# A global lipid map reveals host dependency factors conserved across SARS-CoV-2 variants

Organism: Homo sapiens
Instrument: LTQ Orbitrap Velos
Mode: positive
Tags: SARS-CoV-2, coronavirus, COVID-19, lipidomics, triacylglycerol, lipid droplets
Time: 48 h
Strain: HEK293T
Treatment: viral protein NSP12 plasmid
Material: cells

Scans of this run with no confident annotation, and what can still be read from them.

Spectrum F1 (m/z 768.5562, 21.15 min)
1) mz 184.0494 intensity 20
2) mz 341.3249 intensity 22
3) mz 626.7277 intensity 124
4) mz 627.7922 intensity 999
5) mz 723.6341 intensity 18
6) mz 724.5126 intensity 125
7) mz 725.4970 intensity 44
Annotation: Ion formula probably C43H79NO8P+. Much of the strong signal is not assigned to this ion.

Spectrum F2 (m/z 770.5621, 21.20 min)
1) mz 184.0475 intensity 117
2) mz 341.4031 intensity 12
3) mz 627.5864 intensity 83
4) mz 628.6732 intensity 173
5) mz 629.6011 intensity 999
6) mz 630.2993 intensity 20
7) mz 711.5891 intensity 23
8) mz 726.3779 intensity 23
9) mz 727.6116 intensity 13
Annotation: Ion formula probably C43H79NO8P+. The selected precursor is its M+2 isotope peak.

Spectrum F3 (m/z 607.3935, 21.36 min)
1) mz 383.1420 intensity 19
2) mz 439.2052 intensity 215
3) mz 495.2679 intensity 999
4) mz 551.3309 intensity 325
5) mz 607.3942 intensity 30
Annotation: C38H56O4P+; most likely C38H55O4P as [M+H]+. No structure assigned. Confidence 0.88.
Chance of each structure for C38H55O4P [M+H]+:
  CC(C)(C)c1ccc(OP(=O)(Oc2ccc(C(C)(C)C)cc2C(C)(C)C)Oc2ccc(C(C)(C)C)cc2C(C)(C)C)cc1 (in silico), p=0.16
  (2-tert-butylphenyl) bis(2,4-ditert-butylphenyl) phosphate, CC(C)(C)c1ccc(OP(=O)(Oc2ccccc2C(C)(C)C)Oc2ccc(C(C)(C)C)cc2C(C)(C)C)c(C(C)(C)C)c1, p=0.04
  not listed, p=0.80
Annotated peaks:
  m/z 439.2052 C26H32O4P+ (C12H24 lost)
  m/z 495.2679 C30H40O4P+ (C8H16 lost)
  m/z 551.3309 C34H48O4P+ (C4H8 lost)
  m/z 607.3942 precursor

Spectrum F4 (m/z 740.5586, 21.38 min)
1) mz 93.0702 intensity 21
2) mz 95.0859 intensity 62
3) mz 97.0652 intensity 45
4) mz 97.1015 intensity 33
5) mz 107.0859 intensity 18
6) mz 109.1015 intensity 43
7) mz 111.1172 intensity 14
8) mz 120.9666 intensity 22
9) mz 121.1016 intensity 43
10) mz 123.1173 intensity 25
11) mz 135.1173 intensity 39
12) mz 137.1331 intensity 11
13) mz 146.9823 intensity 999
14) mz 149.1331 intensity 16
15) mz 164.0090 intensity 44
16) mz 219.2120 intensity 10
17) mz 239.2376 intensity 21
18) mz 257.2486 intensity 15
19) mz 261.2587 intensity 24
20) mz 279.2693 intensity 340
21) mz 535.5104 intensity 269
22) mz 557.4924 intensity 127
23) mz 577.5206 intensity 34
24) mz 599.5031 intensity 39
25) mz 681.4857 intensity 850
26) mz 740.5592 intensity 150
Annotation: C40H80NNaO7P+; most likely C40H80NO7P as [M+Na]+. No structure assigned. Class: Glycerophospholipids. Confidence 0.88.
Annotated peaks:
  m/z 95.0859 C7H11+
  m/z 97.0652 C6H9O+
  m/z 109.1015 C8H13+
  m/z 121.1016 C9H13+
  m/z 146.9823 C2H5NaO4P+
  m/z 164.0090 C2H8NNaO4P+
  m/z 279.2693 C19H35O+
  m/z 535.5104 C35H67O3+
  m/z 557.4924 C35H66NaO3+ (C5H14NO4P lost)
  m/z 681.4857 C37H71NaO7P+ (C3H9N lost)
  m/z 740.5592 precursor

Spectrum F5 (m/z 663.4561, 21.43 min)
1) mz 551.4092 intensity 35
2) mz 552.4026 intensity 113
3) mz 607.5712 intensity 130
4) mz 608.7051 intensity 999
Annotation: Ion formula C42H64O4P+; adduct and structure open. This scan alone may not settle the call. Much of the strong signal is not assigned to this ion.

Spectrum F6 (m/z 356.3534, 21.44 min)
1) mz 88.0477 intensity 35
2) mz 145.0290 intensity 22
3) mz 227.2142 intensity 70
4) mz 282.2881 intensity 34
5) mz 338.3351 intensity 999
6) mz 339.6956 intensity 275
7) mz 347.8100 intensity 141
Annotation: Ion formula probably C22H46NO2+. Much of the strong signal is not assigned to this ion.

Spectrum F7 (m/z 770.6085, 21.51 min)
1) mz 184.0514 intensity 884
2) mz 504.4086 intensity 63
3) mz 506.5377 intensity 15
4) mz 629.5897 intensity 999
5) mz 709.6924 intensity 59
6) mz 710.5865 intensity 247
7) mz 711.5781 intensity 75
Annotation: Probably PC O-36:3, C44H84NO7P, as [M+H]+. This scan alone may not settle the call. Confidence 0.74.
Annotated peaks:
  m/z 629.5897 C42H77O3+ (C2H8NO4P lost)
  m/z 710.5865 C42H81NO5P+ (C2H4O2 lost)

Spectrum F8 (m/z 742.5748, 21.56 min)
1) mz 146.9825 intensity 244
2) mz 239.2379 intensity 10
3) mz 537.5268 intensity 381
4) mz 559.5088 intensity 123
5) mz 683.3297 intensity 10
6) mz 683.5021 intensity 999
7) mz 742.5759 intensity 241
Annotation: Ion formula probably C40H82NNaO7P+. This scan alone may not settle the call. Confidence 0.70.
Annotated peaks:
  m/z 146.9825 C2H5NaO4P+
  m/z 537.5268 C35H69O3+
  m/z 559.5088 C35H68NaO3+ (C5H14NO4P lost)
  m/z 683.5021 C37H73NaO7P+ (C3H9N lost)
  m/z 742.5759 precursor

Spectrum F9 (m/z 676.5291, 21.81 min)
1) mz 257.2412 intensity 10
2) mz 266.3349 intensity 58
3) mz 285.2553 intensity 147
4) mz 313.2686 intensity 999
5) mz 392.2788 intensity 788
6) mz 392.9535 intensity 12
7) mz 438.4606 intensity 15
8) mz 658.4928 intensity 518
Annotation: Ion formula probably C37H75NO7P+.

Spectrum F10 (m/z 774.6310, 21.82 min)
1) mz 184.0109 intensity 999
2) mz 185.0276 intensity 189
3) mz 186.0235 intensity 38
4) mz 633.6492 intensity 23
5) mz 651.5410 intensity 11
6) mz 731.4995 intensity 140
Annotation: Ion formula probably C44H87NO7P+. The selected precursor is its M+2 isotope peak.

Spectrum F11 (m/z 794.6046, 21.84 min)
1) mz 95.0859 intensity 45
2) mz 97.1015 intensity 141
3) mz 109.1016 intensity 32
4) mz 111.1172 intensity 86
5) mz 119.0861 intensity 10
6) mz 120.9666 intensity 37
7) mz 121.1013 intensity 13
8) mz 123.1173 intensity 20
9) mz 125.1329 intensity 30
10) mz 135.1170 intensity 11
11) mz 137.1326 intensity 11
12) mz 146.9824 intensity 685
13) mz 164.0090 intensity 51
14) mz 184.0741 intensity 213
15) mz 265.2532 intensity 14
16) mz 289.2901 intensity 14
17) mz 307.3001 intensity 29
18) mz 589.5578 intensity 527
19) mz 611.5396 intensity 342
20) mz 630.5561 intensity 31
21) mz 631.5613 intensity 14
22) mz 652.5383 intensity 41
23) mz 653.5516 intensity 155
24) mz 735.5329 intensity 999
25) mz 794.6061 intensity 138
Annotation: Tentatively the lipid PC O-36:2 (C44H86NO7P, [M+Na]+). Confidence 0.64.
Annotated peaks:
  m/z 95.0859 C7H11+
  m/z 97.1015 C7H13+
  m/z 111.1172 C8H15+
  m/z 146.9824 C2H5NaO4P+
  m/z 164.0090 C2H8NNaO4P+
  m/z 589.5578 C39H73O3+
  m/z 611.5396 C39H72NaO3+ (C5H14NO4P lost)
  m/z 735.5329 C41H77NaO7P+ (C3H9N lost)
  m/z 794.6061 precursor

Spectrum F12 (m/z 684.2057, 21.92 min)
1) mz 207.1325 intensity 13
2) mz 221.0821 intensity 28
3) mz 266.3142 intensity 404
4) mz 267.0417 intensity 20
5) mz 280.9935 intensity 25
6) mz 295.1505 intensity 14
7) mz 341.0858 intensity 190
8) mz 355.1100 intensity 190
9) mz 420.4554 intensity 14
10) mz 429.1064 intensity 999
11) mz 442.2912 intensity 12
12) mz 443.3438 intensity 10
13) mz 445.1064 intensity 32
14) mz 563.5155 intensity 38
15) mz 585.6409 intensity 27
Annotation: Reads as siloxane background ion. This scan alone may not settle the call. Confidence 0.93.

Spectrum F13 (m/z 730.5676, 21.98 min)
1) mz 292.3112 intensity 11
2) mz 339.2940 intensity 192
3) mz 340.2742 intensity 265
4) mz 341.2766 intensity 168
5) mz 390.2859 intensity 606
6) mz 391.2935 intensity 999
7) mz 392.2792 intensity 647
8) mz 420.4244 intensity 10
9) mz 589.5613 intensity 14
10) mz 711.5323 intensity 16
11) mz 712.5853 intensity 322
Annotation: Ion formula probably C41H79NO7P+. The selected precursor is its M+2 isotope peak.

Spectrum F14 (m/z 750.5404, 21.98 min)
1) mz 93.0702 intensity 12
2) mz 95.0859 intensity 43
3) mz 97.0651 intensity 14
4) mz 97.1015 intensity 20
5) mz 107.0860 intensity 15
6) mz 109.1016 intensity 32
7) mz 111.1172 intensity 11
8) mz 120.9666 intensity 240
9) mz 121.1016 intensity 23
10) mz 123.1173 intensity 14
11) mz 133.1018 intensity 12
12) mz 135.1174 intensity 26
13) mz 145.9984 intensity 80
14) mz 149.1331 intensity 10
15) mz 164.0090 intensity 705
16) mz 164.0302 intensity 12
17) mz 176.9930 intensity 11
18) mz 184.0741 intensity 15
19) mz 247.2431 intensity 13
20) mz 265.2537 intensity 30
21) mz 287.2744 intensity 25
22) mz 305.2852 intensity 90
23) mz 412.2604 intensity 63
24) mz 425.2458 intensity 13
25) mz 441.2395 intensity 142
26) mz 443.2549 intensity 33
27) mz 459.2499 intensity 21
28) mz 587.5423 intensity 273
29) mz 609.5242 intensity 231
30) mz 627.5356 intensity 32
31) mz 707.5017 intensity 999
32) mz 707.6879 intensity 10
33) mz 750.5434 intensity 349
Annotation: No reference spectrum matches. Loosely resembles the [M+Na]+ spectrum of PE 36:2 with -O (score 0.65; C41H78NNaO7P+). Formula: undetermined.

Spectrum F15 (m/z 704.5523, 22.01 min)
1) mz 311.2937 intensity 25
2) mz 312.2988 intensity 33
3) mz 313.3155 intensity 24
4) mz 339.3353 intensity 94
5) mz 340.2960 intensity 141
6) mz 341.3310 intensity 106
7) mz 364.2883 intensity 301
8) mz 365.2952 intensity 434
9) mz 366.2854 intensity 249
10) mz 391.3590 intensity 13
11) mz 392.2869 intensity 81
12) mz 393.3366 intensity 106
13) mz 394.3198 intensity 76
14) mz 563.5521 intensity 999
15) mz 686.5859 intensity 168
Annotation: Ion formula probably C39H77NO7P+. The selected precursor is its M+2 isotope peak.
